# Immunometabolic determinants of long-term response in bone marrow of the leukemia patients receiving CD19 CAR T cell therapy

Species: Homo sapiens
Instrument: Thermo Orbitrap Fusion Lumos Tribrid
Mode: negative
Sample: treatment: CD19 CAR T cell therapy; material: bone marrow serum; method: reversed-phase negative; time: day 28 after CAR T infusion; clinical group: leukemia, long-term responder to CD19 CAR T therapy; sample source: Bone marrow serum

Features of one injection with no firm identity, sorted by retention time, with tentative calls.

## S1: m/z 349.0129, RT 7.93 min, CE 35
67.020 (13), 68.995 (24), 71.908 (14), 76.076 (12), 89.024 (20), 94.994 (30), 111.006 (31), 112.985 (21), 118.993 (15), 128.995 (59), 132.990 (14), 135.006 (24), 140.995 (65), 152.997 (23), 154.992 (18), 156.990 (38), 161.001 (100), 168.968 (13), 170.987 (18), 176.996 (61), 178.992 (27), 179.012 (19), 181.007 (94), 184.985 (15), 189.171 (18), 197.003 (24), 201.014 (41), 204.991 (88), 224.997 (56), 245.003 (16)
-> Not annotated.

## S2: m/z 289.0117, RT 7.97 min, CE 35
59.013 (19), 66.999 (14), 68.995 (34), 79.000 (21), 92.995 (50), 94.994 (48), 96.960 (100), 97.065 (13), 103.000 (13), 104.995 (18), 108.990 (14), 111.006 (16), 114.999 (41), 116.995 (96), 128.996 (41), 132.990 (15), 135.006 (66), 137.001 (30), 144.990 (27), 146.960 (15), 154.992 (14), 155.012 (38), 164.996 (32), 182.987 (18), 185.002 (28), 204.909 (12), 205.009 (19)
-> No confident match or formula.

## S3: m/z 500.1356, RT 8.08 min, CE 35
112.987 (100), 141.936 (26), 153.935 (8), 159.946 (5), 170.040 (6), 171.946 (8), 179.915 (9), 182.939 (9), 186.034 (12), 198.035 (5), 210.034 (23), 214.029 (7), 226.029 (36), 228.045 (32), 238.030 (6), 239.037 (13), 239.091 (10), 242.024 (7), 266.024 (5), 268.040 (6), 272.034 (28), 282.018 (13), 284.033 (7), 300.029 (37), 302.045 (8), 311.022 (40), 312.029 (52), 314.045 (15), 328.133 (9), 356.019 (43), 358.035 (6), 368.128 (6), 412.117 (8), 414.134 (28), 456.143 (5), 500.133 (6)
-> Losses from the precursor: C3H2O3 to 414.134. Tentative formulas, best first: C28H22NO8- (85% of fragment height). The first would be C28H23NO8 as [M-H]-. Under C28H22NO8-: assigned ions: 456.143 C27H22NO6-, 414.134 C25H20NO5-, 412.117 C25H18NO5-, 368.128 C24H18NO3-, 328.133 C22H18NO2-, 112.987 C4HO4-.
